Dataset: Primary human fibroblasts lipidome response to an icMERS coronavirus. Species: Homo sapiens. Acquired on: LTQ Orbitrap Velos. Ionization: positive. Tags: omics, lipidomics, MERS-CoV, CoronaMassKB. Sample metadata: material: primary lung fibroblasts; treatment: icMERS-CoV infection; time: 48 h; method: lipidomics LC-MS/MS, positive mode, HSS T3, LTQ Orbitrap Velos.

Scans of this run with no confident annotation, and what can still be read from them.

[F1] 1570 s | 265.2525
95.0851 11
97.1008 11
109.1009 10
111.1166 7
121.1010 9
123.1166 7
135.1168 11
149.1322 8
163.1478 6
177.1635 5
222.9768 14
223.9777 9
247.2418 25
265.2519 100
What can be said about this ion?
Likely the lipid FA 18:1 (C18H34O2, [M+H-H2O]+).
Annotated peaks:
  m/z 95.0851 C7H11+
  m/z 97.1008 C7H13+
  m/z 109.1009 C8H13+
  m/z 111.1166 C8H15+
  m/z 121.1010 C9H13+
  m/z 123.1166 C9H15+
  m/z 135.1168 C10H15+
  m/z 149.1322 C11H17+
  m/z 163.1478 C12H19+
  m/z 177.1635 C13H21+ loss of C5H12O
  m/z 247.2418 C18H31+ loss of H2O
  m/z 265.2519 C18H33O+ precursor

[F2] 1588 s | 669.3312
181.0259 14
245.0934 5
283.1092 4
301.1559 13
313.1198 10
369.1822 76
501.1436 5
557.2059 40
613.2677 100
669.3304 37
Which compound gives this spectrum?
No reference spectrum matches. Tentative formulas, best first: C41H46N2NaO5+ 0.15. Precursor loses C4H8 to 613.2677.

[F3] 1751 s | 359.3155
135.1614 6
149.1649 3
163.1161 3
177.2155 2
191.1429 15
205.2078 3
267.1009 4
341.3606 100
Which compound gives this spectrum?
Ion formula probably C21H43O4+. This ion alone may not settle the call. Much of the strong signal is not assigned to this ion.

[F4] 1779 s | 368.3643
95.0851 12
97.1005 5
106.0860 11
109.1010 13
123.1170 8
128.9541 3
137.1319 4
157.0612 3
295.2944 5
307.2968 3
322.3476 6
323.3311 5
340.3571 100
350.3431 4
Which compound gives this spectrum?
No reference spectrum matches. Tentative formulas, best first: C22H46N3O+ 0.16. By mass alone: 123.1170 C9H15+, 109.1010 C8H13+, 106.0860 C4H12NO2+, 95.0851 C7H11+.

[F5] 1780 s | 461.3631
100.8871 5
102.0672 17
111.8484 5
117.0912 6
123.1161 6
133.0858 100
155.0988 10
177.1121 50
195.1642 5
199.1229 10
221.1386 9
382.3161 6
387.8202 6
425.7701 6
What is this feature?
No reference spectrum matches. Tentative formulas, best first: C29H49O4+ 0.46. By mass alone: 133.0858 C6H13O3+, 123.1161 C9H15+, 117.0912 C6H13O2+. Commonly read as 133.0858 (polyethylene glycol unit), though other structures fit.

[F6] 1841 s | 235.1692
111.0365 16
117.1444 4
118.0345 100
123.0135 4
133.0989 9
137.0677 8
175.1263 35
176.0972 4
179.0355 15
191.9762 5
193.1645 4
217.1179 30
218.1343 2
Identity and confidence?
Ion formula probably C15H23O2+. This scan alone may not settle the call. Much of the strong signal is not assigned to this ion.

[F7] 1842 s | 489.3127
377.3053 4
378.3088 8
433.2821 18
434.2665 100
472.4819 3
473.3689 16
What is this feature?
Ion formula probably C29H46O4P+. This scan alone may not settle the call. Much of the strong signal is not assigned to this ion.

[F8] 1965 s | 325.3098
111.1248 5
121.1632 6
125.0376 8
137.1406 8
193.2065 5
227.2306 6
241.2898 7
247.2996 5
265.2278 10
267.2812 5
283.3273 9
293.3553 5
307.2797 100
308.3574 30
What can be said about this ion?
Composition C21H41O2+; not identified further. This scan alone may not settle the call. Much of the strong signal is not assigned to this ion.

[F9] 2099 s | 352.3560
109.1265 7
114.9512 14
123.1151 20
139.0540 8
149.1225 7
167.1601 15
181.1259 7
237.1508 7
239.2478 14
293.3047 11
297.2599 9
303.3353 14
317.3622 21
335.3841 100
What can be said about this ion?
Composition C23H46NO+; not identified further. This scan alone may not settle the call. Much of the strong signal is not assigned to this ion.

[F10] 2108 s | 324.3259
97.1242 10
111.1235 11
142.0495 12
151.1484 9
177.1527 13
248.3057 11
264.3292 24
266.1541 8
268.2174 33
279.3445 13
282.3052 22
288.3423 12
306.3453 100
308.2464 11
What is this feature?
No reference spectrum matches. No formula scored well. By mass alone: 151.1484 C11H19+.

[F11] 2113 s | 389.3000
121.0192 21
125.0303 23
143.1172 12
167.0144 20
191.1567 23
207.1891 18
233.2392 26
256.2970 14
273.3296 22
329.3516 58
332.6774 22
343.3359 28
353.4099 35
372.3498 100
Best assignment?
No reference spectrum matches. No formula scored well.

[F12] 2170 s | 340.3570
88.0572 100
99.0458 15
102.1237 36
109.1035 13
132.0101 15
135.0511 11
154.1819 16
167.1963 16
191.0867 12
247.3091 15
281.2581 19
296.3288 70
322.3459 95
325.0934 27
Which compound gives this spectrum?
Ion formula probably C22H46NO+. Much of the strong signal is not assigned to this ion.

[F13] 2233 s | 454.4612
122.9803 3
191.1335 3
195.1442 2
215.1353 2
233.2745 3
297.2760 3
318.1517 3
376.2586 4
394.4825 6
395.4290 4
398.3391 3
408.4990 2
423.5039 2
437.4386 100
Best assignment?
Ion formula probably C29H60NO2+.

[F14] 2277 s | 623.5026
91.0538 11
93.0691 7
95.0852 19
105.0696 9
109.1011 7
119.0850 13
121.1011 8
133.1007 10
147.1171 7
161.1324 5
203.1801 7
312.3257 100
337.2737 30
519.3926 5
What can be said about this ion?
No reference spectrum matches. No formula scored well. By mass alone: 161.1324 C12H17+, 147.1171 C11H15+, 133.1007 C10H13+, 121.1011 C9H13+, 119.0850 C9H11+, 109.1011 C8H13+, 105.0696 C8H9+, 95.0852 C7H11+, 93.0691 C7H9+, 91.0538 C7H7+.

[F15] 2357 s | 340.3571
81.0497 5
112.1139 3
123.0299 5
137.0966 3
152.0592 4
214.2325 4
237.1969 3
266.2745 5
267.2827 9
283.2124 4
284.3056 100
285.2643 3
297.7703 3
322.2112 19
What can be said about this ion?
Ion formula probably C22H46NO+.
